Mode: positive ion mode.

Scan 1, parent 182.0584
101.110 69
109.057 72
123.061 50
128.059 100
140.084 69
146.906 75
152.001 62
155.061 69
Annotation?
Best ion formula, uncertain: C7H13KNO2+. Another ion of the same compound would help confirm this. Much of the strong signal is not assigned to this ion. The spectrum may be mixed. RT = 12.4 min CE 15.

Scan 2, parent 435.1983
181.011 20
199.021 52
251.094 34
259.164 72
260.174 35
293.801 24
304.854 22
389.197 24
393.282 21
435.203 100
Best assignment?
Assigned ions: 389.197 C20H30NaO6+, 199.021 C6H8NaO6+. Best ion formula, uncertain: C21H32NaO8+. Much of the strong signal is not assigned to this ion. RT = 8.0 min CE 15.

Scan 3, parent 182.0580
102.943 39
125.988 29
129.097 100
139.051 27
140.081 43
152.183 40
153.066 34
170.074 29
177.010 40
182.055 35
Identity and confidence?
Best ion formula, uncertain: C7H13KNO2+. Another ion of the same compound would help confirm this. Much of the strong signal is not assigned to this ion. The spectrum may be mixed. RT = 11.8 min CE 15.

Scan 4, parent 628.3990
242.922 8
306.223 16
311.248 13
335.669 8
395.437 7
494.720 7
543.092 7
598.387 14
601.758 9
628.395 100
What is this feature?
Neutral losses: CH2O to 598.387. No formula scored well. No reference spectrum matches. RT = 11.1 min CE 15.

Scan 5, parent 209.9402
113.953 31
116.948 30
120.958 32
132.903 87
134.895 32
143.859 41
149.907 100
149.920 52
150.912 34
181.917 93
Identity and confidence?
Likely inorganic or metal-containing ion. A better scan would help confirm this. RT = 14.2 min CE 15.

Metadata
Instrument: Waters SYNAPT G2-S
